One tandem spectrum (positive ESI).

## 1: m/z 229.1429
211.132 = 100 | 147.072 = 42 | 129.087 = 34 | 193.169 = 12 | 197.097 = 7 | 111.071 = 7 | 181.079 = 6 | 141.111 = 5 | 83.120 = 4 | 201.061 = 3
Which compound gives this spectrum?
Ion C12H21O4+, likely [M+H]+ of C12H20O4; structure open. It comes off at 581 s.
Peaks:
- 211.132 C12H19O3+ (loss of H2O)

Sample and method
Species: Homo sapiens
MS platform: LTQ Orbitrap Velos (Thermo Scientific)
Material: maternal plasma
Title: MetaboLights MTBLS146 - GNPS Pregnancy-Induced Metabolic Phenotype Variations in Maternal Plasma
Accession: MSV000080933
